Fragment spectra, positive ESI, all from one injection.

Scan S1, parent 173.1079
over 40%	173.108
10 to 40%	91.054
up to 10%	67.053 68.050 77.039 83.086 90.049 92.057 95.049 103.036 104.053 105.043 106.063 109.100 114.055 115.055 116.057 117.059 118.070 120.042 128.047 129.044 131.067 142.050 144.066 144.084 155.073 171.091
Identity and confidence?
Ion formula probably C11H13N2+. Retention 22.6 min.

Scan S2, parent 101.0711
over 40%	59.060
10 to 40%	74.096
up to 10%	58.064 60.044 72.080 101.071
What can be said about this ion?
C4H9N2O+; most likely C4H8N2O as [M+H]+. No structure assigned. Likely class: Carboxylic acids and derivatives. Retention 22.7 min.
Ranked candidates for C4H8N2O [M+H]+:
CC(=O)N(C)C=N (in silico): 0.20
not listed: 0.80
Peak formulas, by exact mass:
101.071 = C4H9N2O+ (precursor)
60.044 = C2H6NO+ loss of C2H3N
59.060 = C2H7N2+ loss of C2H2O
58.064 = C3H8N+ loss of HNCO

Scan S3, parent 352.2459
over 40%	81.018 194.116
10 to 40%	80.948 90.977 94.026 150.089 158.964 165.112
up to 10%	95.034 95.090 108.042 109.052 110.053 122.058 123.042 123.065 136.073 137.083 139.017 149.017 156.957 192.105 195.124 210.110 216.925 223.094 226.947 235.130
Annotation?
C18H35NNaO4+; most likely C18H35NO4 as [M+Na]+. No structure assigned. Retention 22.7 min.
Ranked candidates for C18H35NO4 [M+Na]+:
CCCCCCCCC1OOC(CCCCCCCC(N)=O)O1 (in silico): 0.18
not listed: 0.82
Peak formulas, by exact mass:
210.110 = C9H17NNaO3+
194.116 = C9H17NNaO2+
165.112 = C7H17O4+
150.089 = C7H13NNaO+
136.073 = C6H11NNaO+
123.065 = C4H11O4+
123.042 = C5H8NaO2+
122.058 = C5H9NNaO+
108.042 = C4H7NNaO+
95.034 = C2H7O4+
94.026 = C3H5NNaO+
81.018 = CH5O4+

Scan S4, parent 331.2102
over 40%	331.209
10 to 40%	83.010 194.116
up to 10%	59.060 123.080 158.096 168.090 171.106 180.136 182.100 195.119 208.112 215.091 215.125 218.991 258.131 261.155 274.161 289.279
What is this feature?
Fragments with one fitting formula: 59.060 C2H7N2+. Retention 22.8 min.

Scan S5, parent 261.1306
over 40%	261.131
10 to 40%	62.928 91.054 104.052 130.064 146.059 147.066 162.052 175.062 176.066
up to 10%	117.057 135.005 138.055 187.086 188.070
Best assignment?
Fragments with one fitting formula: 91.054 C7H7+. Retention 22.8 min.

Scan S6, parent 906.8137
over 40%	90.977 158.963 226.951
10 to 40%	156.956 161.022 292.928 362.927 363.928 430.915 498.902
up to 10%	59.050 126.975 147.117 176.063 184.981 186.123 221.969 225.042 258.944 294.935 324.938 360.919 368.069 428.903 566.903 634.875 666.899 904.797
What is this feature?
Fragments with one fitting formula: 147.117 C11H15+, 59.050 C3H7O+. Retention 22.9 min.

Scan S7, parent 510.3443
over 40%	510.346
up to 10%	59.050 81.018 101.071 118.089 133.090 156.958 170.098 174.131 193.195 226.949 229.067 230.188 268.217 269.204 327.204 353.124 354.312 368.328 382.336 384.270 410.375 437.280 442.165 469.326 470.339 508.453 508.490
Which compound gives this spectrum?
Fragments with one fitting formula: 101.071 C4H9N2O+, 59.050 C3H7O+. Retention 22.9 min.

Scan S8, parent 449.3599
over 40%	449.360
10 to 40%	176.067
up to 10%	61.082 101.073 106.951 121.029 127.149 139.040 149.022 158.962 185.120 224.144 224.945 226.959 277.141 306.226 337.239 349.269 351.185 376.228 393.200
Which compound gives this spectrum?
Fragments with one fitting formula: 139.040 C7H7O3+, 127.149 C9H19+. Retention 22.9 min.

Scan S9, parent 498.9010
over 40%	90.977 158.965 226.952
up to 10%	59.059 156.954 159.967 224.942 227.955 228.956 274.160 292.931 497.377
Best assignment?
Probably not a sample metabolite as such: salt cluster ion, C7H3O10F6Na6+. Retention 22.9 min.

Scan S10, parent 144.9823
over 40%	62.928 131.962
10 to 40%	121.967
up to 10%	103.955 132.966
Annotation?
Reads as inorganic or metal-containing ion. Retention 22.9 min.

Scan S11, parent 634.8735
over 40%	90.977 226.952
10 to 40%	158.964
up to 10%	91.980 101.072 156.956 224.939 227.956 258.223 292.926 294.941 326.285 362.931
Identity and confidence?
Reads as inorganic or metal-containing ion. Retention 23.0 min.

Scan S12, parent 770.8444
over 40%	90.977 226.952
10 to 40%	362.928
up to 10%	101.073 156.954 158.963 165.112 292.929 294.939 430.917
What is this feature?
Probably not a sample metabolite as such: salt cluster ion, C8H15O23P2Na10+. Retention 23.0 min.

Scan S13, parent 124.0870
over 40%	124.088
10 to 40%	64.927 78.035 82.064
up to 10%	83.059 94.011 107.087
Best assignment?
Ion formula probably C6H10N3+. Retention 23.0 min.

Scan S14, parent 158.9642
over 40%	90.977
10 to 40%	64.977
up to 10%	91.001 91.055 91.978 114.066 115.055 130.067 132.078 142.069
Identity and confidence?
Reads as inorganic or metal-containing ion. Retention 23.1 min.

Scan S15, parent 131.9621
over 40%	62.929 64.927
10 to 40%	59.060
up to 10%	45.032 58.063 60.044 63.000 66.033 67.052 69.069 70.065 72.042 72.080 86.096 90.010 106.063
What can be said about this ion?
Reads as inorganic or metal-containing ion. Retention 23.1 min.

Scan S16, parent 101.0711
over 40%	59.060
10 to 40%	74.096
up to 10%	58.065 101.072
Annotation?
C4H9N2O+; most likely C4H8N2O as [M+H]+. No structure assigned. Likely class: Carboxylic acids and derivatives. Retention 23.1 min.
Ranked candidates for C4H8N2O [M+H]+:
N-(1-aminoethylidene)acetamide, CC(=O)N=C(C)N: 0.20
N-(methyliminomethyl)acetamide, CN=CNC(C)=O: 0.05
not listed: 0.75
Peak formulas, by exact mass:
101.072 = C4H9N2O+ (precursor)
59.060 = C2H7N2+ loss of C2H2O
58.065 = C3H8N+ loss of HNCO

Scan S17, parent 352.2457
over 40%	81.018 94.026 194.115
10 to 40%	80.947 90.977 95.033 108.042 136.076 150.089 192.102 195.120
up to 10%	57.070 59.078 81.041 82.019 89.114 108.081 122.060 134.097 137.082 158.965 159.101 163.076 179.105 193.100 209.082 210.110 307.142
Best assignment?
C18H35NNaO4+; most likely C18H35NO4 as [M+Na]+. No structure assigned. Retention 23.2 min.
Ranked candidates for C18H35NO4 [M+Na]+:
CCCCCCCCC1OOC(CCCCCCCC(N)=O)O1 (in silico): 0.18
not listed: 0.82
Peak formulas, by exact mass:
210.110 = C9H17NNaO3+
194.115 = C9H17NNaO2+
179.105 = C9H16NaO2+
159.101 = C8H15O3+
150.089 = C7H13NNaO+
136.076 = C8H10NO+
134.097 = C9H12N+
122.060 = C7H8NO+
108.081 = C7H10N+
108.042 = C4H7NNaO+
94.026 = C3H5NNaO+
81.018 = CH5O4+
57.070 = C4H9+

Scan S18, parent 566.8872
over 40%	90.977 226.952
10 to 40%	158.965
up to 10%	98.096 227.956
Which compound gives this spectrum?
Reads as inorganic or metal-containing ion. Retention 23.2 min.

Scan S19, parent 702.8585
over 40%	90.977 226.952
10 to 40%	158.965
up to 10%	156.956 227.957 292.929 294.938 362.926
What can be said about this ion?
Probably not a sample metabolite as such: salt cluster ion, C7H14O21P2Na9+. A better scan would help confirm this. Retention 23.2 min.

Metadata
Species: Pseudomonas aeruginosa
Mass spectrometer: timsTOF Pro
Preparation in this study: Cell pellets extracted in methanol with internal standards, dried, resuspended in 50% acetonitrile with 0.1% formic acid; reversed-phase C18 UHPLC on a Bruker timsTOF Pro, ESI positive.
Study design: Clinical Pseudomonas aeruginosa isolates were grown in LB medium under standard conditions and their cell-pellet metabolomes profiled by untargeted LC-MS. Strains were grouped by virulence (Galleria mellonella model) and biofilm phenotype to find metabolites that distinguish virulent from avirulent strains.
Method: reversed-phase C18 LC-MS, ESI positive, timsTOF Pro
Extract: methanol
Material: bacterial cell pellet
Medium: LB medium
Strain: isolate ZG316717
Time: grown to OD600 about 2
Project: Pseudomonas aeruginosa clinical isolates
